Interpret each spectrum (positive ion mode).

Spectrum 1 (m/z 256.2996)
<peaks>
'57.070': 1 [C4H9+]
'60.081': 1 [C3H10N+]
'71.086': 1 [C5H11+]
'91.951': 1
'227.254': 1
'256.301': 100 [C17H38N+ (precursor)]
</peaks>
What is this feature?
Composition C17H38N+; not identified further. Likely class: Organonitrogen compounds. Estimated probability 1.00. RT = 1861 s Energy setting: 27.5.

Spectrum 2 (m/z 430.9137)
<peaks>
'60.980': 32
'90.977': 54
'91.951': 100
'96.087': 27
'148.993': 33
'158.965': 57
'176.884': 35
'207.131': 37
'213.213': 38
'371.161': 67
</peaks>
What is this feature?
Reads as inorganic or metal-containing ion. This scan alone may not settle the call. Estimated probability 0.78. RT = 1872 s Energy setting: 27.5.

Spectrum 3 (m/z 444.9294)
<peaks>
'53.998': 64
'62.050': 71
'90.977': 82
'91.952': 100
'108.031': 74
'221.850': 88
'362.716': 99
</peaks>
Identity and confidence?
Reads as inorganic or metal-containing ion. Estimated probability 0.65. RT = 1890 s Energy setting: 27.5.

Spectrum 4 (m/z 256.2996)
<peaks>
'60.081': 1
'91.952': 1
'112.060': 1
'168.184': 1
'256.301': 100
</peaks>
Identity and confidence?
Composition C17H38N+; not identified further. RT = 1890 s Energy setting: 27.5.

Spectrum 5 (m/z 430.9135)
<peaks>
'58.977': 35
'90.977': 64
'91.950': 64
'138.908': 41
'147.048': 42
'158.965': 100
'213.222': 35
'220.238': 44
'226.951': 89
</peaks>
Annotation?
Reads as inorganic or metal-containing ion. Estimated probability 0.80. RT = 1898 s Energy setting: 27.5.

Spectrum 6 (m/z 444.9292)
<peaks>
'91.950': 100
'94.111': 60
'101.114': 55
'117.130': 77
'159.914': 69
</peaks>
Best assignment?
Reads as inorganic or metal-containing ion. This scan alone may not settle the call. Estimated probability 0.78. RT = 1918 s Energy setting: 27.5.

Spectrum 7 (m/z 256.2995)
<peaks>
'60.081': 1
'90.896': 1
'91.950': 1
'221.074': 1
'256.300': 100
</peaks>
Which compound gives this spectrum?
Composition C17H38N+; not identified further. RT = 1922 s Energy setting: 27.5.

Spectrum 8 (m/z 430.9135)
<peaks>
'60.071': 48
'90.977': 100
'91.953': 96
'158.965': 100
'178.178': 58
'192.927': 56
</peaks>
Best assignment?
Reads as salt cluster ion (C6O6F9Na4+). Estimated probability 0.94. RT = 1932 s Energy setting: 27.5.

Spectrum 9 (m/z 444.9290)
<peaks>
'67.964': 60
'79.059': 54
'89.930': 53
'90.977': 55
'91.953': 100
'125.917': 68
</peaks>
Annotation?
Reads as inorganic or metal-containing ion. Estimated probability 0.65. RT = 1949 s Energy setting: 27.5.

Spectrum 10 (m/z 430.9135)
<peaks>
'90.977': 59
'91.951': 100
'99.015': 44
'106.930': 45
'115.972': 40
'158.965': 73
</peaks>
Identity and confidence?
Reads as salt cluster ion (C6O6F9Na4+). Estimated probability 0.94. RT = 1956 s Energy setting: 27.5.

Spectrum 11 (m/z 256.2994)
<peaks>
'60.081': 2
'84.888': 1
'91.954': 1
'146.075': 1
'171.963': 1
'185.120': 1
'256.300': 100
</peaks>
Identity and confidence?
Ion formula probably C17H38N+. RT = 1968 s Energy setting: 27.5.

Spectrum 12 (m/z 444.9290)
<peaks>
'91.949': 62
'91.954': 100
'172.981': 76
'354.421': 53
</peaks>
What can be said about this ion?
Reads as inorganic or metal-containing ion. Estimated probability 0.65. RT = 1979 s Energy setting: 27.5.

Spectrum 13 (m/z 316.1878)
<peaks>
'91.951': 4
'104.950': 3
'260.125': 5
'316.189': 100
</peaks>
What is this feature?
Ion formula probably C17H27NNaO3+. This scan alone may not settle the call. RT = 1982 s Energy setting: 27.5.

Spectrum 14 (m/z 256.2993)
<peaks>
'58.066': 1 [C3H8N+]
'60.081': 1 [C3H10N+]
'256.301': 100 [C17H38N+ (precursor)]
</peaks>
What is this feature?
[M]+ of C17H38N; a weak lead is Trimethyltetradecylammonium, CCCCCCCCCCCCCC[N+](C)(C)C or something close to it. Likely class: Organonitrogen compounds. Estimated probability 0.60. RT = 1991 s Energy setting: 27.5.
Ranked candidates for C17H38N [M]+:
Trimethyltetradecylammonium, CCCCCCCCCCCCCC[N+](C)(C)C (0.41)
something else (0.59)

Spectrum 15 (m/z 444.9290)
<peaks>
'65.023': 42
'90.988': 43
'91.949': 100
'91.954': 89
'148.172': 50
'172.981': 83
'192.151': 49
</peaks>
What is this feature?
Reads as inorganic or metal-containing ion. This scan alone may not settle the call. Estimated probability 0.78. RT = 2004 s Energy setting: 27.5.

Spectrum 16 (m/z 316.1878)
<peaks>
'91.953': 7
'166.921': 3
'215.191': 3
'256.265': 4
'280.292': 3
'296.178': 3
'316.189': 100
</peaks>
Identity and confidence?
Ion formula probably C17H27NNaO3+. This scan alone may not settle the call. RT = 2026 s Energy setting: 27.5.

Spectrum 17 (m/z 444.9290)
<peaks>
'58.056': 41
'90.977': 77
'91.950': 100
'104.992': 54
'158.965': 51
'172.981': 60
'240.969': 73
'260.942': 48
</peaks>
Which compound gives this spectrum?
Reads as inorganic or metal-containing ion. Estimated probability 0.80. RT = 2026 s Energy setting: 27.5.

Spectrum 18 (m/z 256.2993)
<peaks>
'60.081': 1 [C3H10N+]
'184.906': 1
'256.301': 100 [C17H38N+ (precursor)]
</peaks>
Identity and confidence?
Composition C17H38N+; not identified further. Likely class: Organonitrogen compounds. This scan alone may not settle the call. Estimated probability 0.98. RT = 2041 s Energy setting: 27.5.

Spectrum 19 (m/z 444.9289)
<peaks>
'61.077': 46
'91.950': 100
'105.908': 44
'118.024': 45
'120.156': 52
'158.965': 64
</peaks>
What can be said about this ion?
Reads as inorganic or metal-containing ion. This scan alone may not settle the call. Estimated probability 0.78. RT = 2052 s Energy setting: 27.5.

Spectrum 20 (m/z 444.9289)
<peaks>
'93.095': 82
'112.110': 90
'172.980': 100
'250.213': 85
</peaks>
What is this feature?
Reads as inorganic or metal-containing ion. This scan alone may not settle the call. Estimated probability 0.78. RT = 2080 s Energy setting: 27.5.

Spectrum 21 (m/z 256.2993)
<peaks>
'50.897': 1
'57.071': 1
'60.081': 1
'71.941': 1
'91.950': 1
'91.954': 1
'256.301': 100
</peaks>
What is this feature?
Ion C17H38N+, likely [M]+ of C17H38N; structure open. RT = 2080 s Energy setting: 27.5.

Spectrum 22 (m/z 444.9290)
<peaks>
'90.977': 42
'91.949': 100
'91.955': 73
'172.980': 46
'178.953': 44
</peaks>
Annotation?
Reads as inorganic or metal-containing ion. Estimated probability 0.65. RT = 2103 s Energy setting: 27.5.

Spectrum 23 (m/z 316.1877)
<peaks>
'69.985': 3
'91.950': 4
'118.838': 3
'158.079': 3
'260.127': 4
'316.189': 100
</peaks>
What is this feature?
Ion formula probably C17H27NNaO3+. This scan alone may not settle the call. RT = 2112 s Energy setting: 27.5.

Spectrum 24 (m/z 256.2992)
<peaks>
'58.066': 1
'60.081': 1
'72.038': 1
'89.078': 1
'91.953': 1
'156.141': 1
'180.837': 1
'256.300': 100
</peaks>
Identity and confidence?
Ion formula probably C17H38N+. This scan alone may not settle the call. RT = 2125 s Energy setting: 27.5.

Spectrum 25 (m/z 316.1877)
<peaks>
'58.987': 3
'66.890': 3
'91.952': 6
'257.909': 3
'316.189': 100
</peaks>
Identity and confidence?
Ion formula probably C17H27NNaO3+. This scan alone may not settle the call. RT = 2133 s Energy setting: 27.5.

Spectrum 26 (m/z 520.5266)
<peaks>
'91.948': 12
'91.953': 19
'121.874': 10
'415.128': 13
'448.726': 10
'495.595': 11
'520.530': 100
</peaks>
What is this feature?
Reads as inorganic or metal-containing ion. Estimated probability 0.65. RT = 2140 s Energy setting: 27.5.

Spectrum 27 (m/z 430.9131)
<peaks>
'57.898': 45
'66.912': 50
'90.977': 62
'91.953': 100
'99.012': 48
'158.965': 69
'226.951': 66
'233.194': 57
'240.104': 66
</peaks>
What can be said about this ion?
Reads as inorganic or metal-containing ion. Estimated probability 0.80. RT = 2153 s Energy setting: 27.5.

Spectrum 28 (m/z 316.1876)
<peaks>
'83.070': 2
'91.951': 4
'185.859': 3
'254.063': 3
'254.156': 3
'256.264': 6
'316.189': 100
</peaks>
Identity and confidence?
Ion formula probably C17H27NNaO3+. This scan alone may not settle the call. RT = 2155 s Energy setting: 27.5.

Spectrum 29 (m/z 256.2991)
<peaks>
'60.081': 1 [C3H10N+]
'91.952': 1
'256.300': 100 [C17H38N+ (precursor)]
</peaks>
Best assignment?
[M]+ of C17H38N; probably Trimethyltetradecylammonium, CCCCCCCCCCCCCC[N+](C)(C)C or a near isomer. Likely class: Organonitrogen compounds. Estimated probability 0.84. RT = 2159 s Energy setting: 27.5.
Ranked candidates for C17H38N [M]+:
Trimethyltetradecylammonium, CCCCCCCCCCCCCC[N+](C)(C)C (0.46)
something else (0.54)

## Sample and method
Species: Mus musculus
Instrument: Thermo Q Exactive Orbitrap
Material: blood plasma
Medium: control diet
Treatment: dimethyl fumarate
Run details: sample source: Plasma; diet: ctrl
Project: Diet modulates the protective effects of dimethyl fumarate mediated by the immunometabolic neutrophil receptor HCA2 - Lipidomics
